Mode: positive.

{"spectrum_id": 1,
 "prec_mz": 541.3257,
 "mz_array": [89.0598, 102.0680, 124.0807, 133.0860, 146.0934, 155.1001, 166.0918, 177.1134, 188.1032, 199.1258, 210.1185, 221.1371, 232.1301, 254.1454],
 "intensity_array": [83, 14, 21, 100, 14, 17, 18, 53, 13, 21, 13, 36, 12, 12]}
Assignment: By mass alone: 89.0598 C4H9O2+. Commonly read as 89.0598 (polyethylene glycol unit), though other structures fit. tR 4.0 min.

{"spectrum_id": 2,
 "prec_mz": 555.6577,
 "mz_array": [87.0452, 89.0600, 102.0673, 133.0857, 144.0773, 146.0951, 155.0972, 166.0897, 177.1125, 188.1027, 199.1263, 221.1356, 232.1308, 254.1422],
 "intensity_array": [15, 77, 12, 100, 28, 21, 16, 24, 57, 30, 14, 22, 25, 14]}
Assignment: By mass alone: 144.0773 C5H10N3O2+, 89.0600 C4H9O2+. Commonly read as 89.0600 (polyethylene glycol unit), though other structures fit. tR 4.0 min.

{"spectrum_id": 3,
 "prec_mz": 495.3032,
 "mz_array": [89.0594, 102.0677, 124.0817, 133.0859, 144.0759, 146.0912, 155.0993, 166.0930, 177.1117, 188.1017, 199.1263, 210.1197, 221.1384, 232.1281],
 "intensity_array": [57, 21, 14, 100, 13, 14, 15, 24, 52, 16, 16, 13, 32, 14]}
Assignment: By mass alone: 89.0594 C4H9O2+. Commonly read as 89.0594 (polyethylene glycol unit), though other structures fit. tR 3.9 min.

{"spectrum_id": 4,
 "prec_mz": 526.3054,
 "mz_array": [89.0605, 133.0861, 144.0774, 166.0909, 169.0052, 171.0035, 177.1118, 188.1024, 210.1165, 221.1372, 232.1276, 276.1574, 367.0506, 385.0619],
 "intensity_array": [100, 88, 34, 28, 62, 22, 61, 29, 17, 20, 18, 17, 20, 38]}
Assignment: By mass alone: 144.0774 C5H10N3O2+. tR 4.0 min.

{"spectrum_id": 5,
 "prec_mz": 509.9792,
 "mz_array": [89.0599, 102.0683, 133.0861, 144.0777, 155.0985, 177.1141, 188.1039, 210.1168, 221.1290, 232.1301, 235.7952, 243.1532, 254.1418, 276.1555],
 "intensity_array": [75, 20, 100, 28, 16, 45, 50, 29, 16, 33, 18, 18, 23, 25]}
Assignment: By mass alone: 89.0599 C4H9O2+. Commonly read as 89.0599 (polyethylene glycol unit), though other structures fit. tR 3.9 min.

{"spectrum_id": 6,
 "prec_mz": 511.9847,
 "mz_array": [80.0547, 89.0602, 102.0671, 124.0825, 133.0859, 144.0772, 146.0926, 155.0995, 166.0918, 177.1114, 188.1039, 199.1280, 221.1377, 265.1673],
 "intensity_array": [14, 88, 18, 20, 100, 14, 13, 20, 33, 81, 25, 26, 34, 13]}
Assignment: By mass alone: 146.0926 C5H12N3O2+, 144.0772 C5H10N3O2+, 89.0602 C4H9O2+. Commonly read as 89.0602 (polyethylene glycol unit), though other structures fit. tR 3.9 min.

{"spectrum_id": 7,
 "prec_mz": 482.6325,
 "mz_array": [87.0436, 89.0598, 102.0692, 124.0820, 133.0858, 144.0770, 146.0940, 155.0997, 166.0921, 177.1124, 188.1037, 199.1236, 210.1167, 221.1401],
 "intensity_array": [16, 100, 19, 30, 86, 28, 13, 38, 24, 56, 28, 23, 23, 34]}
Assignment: By mass alone: 144.0770 C5H10N3O2+, 89.0598 C4H9O2+. Commonly read as 89.0598 (polyethylene glycol unit), though other structures fit. tR 3.9 min.

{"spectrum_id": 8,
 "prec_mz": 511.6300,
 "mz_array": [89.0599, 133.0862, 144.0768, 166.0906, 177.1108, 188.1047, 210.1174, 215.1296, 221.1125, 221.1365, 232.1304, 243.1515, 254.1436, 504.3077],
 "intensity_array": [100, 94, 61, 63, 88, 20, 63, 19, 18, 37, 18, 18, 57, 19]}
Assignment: By mass alone: 144.0768 C5H10N3O2+, 89.0599 C4H9O2+. Commonly read as 89.0599 (polyethylene glycol unit), though other structures fit. tR 3.9 min.

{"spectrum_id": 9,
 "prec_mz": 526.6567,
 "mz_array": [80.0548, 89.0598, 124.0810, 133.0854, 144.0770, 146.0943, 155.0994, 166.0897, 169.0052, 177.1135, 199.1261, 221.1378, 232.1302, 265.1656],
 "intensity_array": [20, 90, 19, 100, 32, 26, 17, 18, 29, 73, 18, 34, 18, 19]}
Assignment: By mass alone: 144.0770 C5H10N3O2+, 89.0598 C4H9O2+. Commonly read as 89.0598 (polyethylene glycol unit), though other structures fit. tR 4.0 min.

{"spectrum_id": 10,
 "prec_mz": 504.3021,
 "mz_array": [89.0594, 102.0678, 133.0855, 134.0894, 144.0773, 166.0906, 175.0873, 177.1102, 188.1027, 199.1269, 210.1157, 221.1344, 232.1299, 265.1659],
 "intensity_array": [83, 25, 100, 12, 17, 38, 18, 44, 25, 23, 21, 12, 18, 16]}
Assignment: Tentative composition C21H46NO12+. This scan alone may not settle the call. tR 3.9 min.

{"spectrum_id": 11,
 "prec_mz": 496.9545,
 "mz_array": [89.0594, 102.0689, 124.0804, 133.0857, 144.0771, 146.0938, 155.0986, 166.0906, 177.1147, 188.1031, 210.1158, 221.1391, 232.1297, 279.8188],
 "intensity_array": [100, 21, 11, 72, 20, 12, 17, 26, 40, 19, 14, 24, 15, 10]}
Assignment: By mass alone: 144.0771 C5H10N3O2+, 89.0594 C4H9O2+. Commonly read as 89.0594 (polyethylene glycol unit), though other structures fit. tR 3.9 min.

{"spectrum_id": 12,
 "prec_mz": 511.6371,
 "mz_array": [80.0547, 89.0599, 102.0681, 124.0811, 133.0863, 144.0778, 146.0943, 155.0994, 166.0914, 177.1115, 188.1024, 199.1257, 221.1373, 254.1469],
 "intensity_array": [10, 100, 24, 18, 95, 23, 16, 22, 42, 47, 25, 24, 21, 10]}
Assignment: By mass alone: 89.0599 C4H9O2+. Commonly read as 89.0599 (polyethylene glycol unit), though other structures fit. tR 3.9 min.

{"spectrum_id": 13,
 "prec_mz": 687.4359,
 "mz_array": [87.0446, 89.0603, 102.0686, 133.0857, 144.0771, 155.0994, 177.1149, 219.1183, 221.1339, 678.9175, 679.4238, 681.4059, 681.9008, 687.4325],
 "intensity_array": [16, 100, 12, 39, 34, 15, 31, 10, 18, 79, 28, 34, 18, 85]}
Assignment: By mass alone: 144.0771 C5H10N3O2+, 89.0603 C4H9O2+, 87.0446 C4H7O2+. Commonly read as 89.0603 (polyethylene glycol unit), though other structures fit. tR 3.9 min.

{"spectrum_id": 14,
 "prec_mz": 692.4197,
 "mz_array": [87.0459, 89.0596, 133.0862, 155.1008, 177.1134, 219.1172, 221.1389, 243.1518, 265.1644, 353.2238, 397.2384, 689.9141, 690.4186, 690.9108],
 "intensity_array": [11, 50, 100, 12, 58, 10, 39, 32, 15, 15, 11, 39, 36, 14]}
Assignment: Tentative composition C34H62NO13+. This scan alone may not settle the call. tR 3.9 min.

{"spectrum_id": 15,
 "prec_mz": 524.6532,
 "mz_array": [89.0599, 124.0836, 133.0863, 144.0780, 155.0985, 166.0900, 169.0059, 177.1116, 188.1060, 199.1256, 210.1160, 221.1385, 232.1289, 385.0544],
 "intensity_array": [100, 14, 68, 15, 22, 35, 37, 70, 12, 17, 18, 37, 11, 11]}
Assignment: By mass alone: 89.0599 C4H9O2+. Commonly read as 89.0599 (polyethylene glycol unit), though other structures fit. tR 4.0 min.

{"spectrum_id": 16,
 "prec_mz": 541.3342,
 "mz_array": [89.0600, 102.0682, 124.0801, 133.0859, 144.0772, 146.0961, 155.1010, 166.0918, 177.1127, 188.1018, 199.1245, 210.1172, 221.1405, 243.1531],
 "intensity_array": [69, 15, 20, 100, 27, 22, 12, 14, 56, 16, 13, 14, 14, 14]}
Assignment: By mass alone: 146.0961 C10H12N+, 144.0772 C5H10N3O2+, 89.0600 C4H9O2+. Commonly read as 89.0600 (polyethylene glycol unit), though other structures fit. tR 4.0 min.

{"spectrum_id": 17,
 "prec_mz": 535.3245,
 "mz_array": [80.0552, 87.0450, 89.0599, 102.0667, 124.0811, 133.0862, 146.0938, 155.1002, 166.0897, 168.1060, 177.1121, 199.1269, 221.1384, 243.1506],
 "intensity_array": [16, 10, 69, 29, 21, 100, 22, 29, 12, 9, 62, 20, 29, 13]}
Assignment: By mass alone: 102.0667 C3H8N3O+, 89.0599 C4H9O2+. Commonly read as 89.0599 (polyethylene glycol unit), though other structures fit. tR 4.0 min.

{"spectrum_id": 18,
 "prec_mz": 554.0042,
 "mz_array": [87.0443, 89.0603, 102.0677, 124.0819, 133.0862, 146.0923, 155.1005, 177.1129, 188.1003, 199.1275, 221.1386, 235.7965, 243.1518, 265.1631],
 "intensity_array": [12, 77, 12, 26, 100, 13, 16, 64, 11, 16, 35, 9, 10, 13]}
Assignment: By mass alone: 146.0923 C5H12N3O2+, 89.0603 C4H9O2+, 87.0443 C4H7O2+. Commonly read as 89.0603 (polyethylene glycol unit), though other structures fit. tR 4.0 min.

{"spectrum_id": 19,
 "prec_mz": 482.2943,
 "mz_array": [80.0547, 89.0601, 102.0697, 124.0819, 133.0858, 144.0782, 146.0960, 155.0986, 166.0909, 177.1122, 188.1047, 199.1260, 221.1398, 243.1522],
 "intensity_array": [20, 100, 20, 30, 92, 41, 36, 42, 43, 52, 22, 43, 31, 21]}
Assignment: By mass alone: 89.0601 C4H9O2+. Commonly read as 89.0601 (polyethylene glycol unit), though other structures fit. tR 3.9 min.

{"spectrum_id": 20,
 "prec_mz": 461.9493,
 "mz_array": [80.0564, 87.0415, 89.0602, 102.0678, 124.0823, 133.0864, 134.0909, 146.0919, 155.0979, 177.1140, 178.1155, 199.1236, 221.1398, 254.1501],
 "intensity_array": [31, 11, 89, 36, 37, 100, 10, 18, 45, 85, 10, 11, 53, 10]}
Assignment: By mass alone: 89.0602 C4H9O2+. Commonly read as 89.0602 (polyethylene glycol unit), though other structures fit. tR 3.9 min.

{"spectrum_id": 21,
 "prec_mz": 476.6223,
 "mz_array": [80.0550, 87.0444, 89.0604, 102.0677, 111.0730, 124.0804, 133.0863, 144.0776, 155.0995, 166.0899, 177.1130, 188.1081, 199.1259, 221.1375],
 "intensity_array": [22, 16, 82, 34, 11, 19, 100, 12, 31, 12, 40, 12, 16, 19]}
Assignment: By mass alone: 87.0444 C4H7O2+. tR 3.9 min.

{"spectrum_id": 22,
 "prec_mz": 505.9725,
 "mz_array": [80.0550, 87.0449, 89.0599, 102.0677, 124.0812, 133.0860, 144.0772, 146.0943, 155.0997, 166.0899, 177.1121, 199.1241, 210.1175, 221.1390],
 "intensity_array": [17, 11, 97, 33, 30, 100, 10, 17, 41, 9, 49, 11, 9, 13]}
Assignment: By mass alone: 144.0772 C5H10N3O2+, 89.0599 C4H9O2+. Commonly read as 89.0599 (polyethylene glycol unit), though other structures fit. tR 3.9 min.

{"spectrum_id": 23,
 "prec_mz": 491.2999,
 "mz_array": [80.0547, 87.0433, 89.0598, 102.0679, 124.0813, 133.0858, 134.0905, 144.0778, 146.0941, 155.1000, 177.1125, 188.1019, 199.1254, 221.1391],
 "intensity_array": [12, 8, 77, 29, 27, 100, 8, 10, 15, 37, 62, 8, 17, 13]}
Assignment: Tentative composition C28H43O7+. This scan alone may not settle the call. tR 3.9 min.
Peak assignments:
m/z 87.0433 C4H7O2+

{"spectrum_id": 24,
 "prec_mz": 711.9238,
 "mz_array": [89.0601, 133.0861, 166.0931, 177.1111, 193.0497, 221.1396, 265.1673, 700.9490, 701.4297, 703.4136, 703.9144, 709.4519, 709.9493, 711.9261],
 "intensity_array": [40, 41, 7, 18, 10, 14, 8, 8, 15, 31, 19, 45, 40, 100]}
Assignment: By mass alone: 89.0601 C4H9O2+. Commonly read as 89.0601 (polyethylene glycol unit), though other structures fit. tR 3.9 min.

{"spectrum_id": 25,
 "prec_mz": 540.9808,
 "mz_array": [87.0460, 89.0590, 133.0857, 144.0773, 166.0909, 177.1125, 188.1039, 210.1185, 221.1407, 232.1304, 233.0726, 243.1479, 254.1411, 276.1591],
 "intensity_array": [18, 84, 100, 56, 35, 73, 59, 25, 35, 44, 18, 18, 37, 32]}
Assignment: By mass alone: 144.0773 C5H10N3O2+. tR 4.0 min.

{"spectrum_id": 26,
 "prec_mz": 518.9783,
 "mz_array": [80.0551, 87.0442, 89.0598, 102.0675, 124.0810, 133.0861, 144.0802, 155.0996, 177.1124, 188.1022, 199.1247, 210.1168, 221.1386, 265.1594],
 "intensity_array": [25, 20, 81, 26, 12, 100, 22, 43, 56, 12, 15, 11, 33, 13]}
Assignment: By mass alone: 89.0598 C4H9O2+, 87.0442 C4H7O2+. Commonly read as 89.0598 (polyethylene glycol unit), though other structures fit. tR 4.0 min.

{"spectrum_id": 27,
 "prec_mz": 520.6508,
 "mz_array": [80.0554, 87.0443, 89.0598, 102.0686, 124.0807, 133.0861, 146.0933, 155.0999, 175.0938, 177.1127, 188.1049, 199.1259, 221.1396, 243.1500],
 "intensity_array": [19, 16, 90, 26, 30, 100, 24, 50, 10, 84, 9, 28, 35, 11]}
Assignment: By mass alone: 89.0598 C4H9O2+, 87.0443 C4H7O2+. Commonly read as 89.0598 (polyethylene glycol unit), though other structures fit. tR 4.0 min.

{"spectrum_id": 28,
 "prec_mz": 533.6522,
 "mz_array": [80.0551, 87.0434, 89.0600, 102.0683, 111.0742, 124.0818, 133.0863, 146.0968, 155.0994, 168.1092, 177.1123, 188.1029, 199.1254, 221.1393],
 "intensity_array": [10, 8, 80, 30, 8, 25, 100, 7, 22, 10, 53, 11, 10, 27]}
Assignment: By mass alone: 146.0968 C10H12N+, 89.0600 C4H9O2+. Commonly read as 89.0600 (polyethylene glycol unit), though other structures fit. tR 4.0 min.

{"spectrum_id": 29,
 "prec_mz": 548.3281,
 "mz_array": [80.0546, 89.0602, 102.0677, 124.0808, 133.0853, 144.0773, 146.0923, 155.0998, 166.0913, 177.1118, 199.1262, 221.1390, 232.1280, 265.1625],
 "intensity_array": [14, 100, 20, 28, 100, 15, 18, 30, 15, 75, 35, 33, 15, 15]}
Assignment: [M+NH4]+ of C23H46O13; best candidate, uncertain: O=C(O)CCOCCOCCOCCOCCOCCOCCOCCOCCOCCOCCO. This scan alone may not settle the call. tR 4.0 min.
Peak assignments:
m/z 89.0602 C4H9O2+
m/z 221.1390 C10H21O5+
Chance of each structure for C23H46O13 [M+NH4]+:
O=C(O)CCOCCOCCOCCOCCOCCOCCOCCOCCOCCOCCO 63%
other 37%

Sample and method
Species: Homo sapiens
Instrument: maXis
Study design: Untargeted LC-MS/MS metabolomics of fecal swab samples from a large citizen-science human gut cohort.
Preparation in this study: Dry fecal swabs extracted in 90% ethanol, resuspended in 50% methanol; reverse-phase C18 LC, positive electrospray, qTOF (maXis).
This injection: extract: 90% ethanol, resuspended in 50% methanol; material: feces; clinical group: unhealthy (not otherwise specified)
Dataset: AmericanGut3K dataset
